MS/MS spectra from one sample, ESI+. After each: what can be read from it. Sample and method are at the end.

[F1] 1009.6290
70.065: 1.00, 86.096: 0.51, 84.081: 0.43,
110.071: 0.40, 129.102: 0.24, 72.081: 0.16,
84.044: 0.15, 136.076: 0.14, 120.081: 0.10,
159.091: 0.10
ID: Fragments with one fitting formula: 159.091 C10H11N2+, 136.076 C8H10NO+, 129.102 C6H13N2O+, 120.081 C8H10N+, 110.071 C5H8N3+, 86.096 C5H12N+, 84.081 C5H10N+, 84.044 C4H6NO+, 72.081 C4H10N+, 70.065 C4H8N+. Eluted at 294 s.

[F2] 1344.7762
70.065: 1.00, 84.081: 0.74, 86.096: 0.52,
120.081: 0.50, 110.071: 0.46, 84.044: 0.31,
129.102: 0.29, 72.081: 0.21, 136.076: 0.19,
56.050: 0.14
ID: Fragments with one fitting formula: 136.076 C8H10NO+, 129.102 C6H13N2O+, 120.081 C8H10N+, 110.071 C5H8N3+, 86.096 C5H12N+, 84.081 C5H10N+, 84.044 C4H6NO+, 72.081 C4H10N+, 70.065 C4H8N+, 56.050 C3H6N+. Eluted at 296 s.

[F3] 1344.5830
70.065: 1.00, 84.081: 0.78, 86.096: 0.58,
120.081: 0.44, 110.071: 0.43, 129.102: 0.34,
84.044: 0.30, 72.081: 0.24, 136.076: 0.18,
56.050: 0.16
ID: Fragments with one fitting formula: 136.076 C8H10NO+, 129.102 C6H13N2O+, 120.081 C8H10N+, 110.071 C5H8N3+, 86.096 C5H12N+, 84.081 C5H10N+, 84.044 C4H6NO+, 72.081 C4H10N+, 70.065 C4H8N+, 56.050 C3H6N+. Eluted at 295 s.

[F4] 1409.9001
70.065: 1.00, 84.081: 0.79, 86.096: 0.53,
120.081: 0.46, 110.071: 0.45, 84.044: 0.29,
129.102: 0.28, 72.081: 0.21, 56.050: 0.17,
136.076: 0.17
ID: Fragments with one fitting formula: 136.076 C8H10NO+, 129.102 C6H13N2O+, 120.081 C8H10N+, 110.071 C5H8N3+, 86.096 C5H12N+, 84.081 C5H10N+, 84.044 C4H6NO+, 72.081 C4H10N+, 70.065 C4H8N+, 56.050 C3H6N+. Eluted at 296 s.

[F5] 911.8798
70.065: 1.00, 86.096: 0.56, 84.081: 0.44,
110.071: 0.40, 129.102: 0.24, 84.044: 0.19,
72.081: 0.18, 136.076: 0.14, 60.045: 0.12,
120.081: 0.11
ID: Fragments with one fitting formula: 136.076 C8H10NO+, 129.102 C6H13N2O+, 120.081 C8H10N+, 110.071 C5H8N3+, 86.096 C5H12N+, 84.081 C5H10N+, 84.044 C4H6NO+, 72.081 C4H10N+, 70.065 C4H8N+, 60.045 C2H6NO+. Eluted at 296 s.

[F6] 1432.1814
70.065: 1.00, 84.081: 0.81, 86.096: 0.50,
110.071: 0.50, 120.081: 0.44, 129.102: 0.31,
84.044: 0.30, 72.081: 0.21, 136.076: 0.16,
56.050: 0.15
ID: Fragments with one fitting formula: 136.076 C8H10NO+, 129.102 C6H13N2O+, 120.081 C8H10N+, 110.071 C5H8N3+, 86.096 C5H12N+, 84.081 C5H10N+, 84.044 C4H6NO+, 72.081 C4H10N+, 70.065 C4H8N+, 56.050 C3H6N+. Eluted at 295 s.

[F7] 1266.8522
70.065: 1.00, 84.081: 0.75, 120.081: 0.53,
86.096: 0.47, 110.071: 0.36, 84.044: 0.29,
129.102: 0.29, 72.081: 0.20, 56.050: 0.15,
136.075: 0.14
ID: Fragments with one fitting formula: 136.075 C8H10NO+, 129.102 C6H13N2O+, 120.081 C8H10N+, 110.071 C5H8N3+, 86.096 C5H12N+, 84.081 C5H10N+, 84.044 C4H6NO+, 72.081 C4H10N+, 70.065 C4H8N+, 56.050 C3H6N+. Eluted at 296 s.

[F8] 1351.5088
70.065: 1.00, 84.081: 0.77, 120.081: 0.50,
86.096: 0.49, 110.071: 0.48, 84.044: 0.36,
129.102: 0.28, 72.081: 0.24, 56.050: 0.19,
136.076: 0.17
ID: Fragments with one fitting formula: 136.076 C8H10NO+, 129.102 C6H13N2O+, 120.081 C8H10N+, 110.071 C5H8N3+, 86.096 C5H12N+, 84.081 C5H10N+, 84.044 C4H6NO+, 72.081 C4H10N+, 70.065 C4H8N+, 56.050 C3H6N+. Eluted at 294 s.

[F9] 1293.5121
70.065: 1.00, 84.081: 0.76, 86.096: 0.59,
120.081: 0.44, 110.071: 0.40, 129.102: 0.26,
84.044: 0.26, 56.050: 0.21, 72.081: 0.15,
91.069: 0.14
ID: Fragments with one fitting formula: 129.102 C6H13N2O+, 120.081 C8H10N+, 110.071 C5H8N3+, 86.096 C5H12N+, 84.081 C5H10N+, 84.044 C4H6NO+, 72.081 C4H10N+, 70.065 C4H8N+, 56.050 C3H6N+. Eluted at 297 s.

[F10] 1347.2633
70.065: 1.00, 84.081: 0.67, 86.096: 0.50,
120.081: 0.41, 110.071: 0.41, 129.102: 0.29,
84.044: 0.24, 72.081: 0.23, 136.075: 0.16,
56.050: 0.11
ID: Fragments with one fitting formula: 136.075 C8H10NO+, 129.102 C6H13N2O+, 120.081 C8H10N+, 110.071 C5H8N3+, 86.096 C5H12N+, 84.081 C5H10N+, 84.044 C4H6NO+, 72.081 C4H10N+, 70.065 C4H8N+, 56.050 C3H6N+. Eluted at 297 s.

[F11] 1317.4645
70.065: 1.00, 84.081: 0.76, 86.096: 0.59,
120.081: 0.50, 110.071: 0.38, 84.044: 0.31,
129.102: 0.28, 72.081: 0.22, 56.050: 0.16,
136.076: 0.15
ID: Fragments with one fitting formula: 136.076 C8H10NO+, 129.102 C6H13N2O+, 120.081 C8H10N+, 110.071 C5H8N3+, 86.096 C5H12N+, 84.081 C5H10N+, 84.044 C4H6NO+, 72.081 C4H10N+, 70.065 C4H8N+, 56.050 C3H6N+. Eluted at 294 s.

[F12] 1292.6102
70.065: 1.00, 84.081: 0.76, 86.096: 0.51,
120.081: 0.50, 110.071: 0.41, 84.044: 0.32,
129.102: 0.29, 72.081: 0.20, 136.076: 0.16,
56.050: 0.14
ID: Fragments with one fitting formula: 136.076 C8H10NO+, 129.102 C6H13N2O+, 120.081 C8H10N+, 110.071 C5H8N3+, 86.096 C5H12N+, 84.081 C5H10N+, 84.044 C4H6NO+, 72.081 C4H10N+, 70.065 C4H8N+, 56.050 C3H6N+. Eluted at 295 s.

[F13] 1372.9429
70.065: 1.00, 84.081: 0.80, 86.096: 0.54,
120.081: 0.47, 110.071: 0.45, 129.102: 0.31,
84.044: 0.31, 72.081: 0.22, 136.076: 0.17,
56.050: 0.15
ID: Fragments with one fitting formula: 136.076 C8H10NO+, 129.102 C6H13N2O+, 120.081 C8H10N+, 110.071 C5H8N3+, 86.096 C5H12N+, 84.081 C5H10N+, 84.044 C4H6NO+, 72.081 C4H10N+, 70.065 C4H8N+, 56.050 C3H6N+. Eluted at 295 s.

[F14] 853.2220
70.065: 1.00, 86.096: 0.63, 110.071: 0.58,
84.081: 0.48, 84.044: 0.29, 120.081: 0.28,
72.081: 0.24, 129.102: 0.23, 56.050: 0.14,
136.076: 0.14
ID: Fragments with one fitting formula: 136.076 C8H10NO+, 129.102 C6H13N2O+, 120.081 C8H10N+, 110.071 C5H8N3+, 86.096 C5H12N+, 84.081 C5H10N+, 84.044 C4H6NO+, 72.081 C4H10N+, 70.065 C4H8N+, 56.050 C3H6N+. Eluted at 297 s.

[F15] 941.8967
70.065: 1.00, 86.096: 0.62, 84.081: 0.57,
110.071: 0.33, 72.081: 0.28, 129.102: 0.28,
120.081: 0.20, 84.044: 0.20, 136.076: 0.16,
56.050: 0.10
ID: Fragments with one fitting formula: 136.076 C8H10NO+, 129.102 C6H13N2O+, 120.081 C8H10N+, 110.071 C5H8N3+, 86.096 C5H12N+, 84.081 C5H10N+, 84.044 C4H6NO+, 72.081 C4H10N+, 70.065 C4H8N+, 56.050 C3H6N+. Eluted at 296 s.

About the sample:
Organism or sample type: Mus musculus
Mass spectrometer: Q Exactive
Study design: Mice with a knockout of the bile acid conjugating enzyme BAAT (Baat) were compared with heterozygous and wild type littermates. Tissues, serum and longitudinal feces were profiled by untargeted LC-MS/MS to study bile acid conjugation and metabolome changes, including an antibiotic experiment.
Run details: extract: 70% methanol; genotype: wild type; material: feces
Study: BAAT knockout mouse metabolome
Accession: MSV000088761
